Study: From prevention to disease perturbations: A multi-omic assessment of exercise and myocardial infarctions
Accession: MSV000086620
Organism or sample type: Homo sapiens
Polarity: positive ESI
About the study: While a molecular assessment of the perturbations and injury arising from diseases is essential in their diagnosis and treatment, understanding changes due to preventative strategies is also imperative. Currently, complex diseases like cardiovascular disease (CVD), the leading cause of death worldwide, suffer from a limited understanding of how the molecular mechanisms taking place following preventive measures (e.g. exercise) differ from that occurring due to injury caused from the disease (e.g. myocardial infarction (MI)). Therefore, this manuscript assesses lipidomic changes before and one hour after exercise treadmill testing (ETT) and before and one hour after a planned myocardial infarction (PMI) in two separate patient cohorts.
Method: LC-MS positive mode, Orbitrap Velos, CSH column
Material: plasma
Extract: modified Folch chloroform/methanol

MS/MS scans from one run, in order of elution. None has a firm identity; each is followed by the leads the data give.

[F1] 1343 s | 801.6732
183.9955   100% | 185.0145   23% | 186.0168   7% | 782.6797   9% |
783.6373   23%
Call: Best ion formula, uncertain: C46H92N2O6P+. The selected precursor is its M+2 isotope peak.

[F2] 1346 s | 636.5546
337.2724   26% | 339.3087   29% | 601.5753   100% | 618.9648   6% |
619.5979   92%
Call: Likely inorganic or metal-containing ion.

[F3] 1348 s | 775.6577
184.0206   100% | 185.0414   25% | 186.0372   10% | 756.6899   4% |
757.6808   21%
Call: Best ion formula, uncertain: C44H90N2O6P+. The selected precursor is its M+2 isotope peak.

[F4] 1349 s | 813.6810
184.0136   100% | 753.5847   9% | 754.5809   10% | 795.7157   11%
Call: Likely the lipid SM 42:2;O2 (C47H93N2O6P, [M+H]+). This scan alone may not settle the call.

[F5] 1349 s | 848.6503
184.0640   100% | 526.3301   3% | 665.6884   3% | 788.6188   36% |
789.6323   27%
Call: Best ion formula, uncertain: C50H91NO7P+. This scan alone may not settle the call.

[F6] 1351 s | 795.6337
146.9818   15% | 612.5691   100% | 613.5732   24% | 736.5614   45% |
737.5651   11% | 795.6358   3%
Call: Likely formula C44H89N2O6P ([M+Na]+, ion C44H89N2NaO6P+). Class: Sphingolipids.
Peaks:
- m/z 146.9818 C2H5NaO4P+
- m/z 736.5614 C41H80NNaO6P+ loss of C3H9N
- m/z 795.6358 C44H89N2NaO6P+ precursor

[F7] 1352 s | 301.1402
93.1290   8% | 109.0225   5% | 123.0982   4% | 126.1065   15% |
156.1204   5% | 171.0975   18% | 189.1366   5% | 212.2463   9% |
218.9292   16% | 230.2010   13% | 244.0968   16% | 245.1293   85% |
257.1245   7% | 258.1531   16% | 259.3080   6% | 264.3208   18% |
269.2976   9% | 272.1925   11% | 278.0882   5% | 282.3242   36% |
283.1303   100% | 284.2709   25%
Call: Best ion formula, uncertain: C16H22NaO4+. This scan alone may not settle the call.

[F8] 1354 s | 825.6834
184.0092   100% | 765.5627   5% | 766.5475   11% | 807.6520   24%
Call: Ion formula C48H94N2O6P+; adduct and structure open. This scan alone may not settle the call. Much of the strong signal is not assigned to this ion.
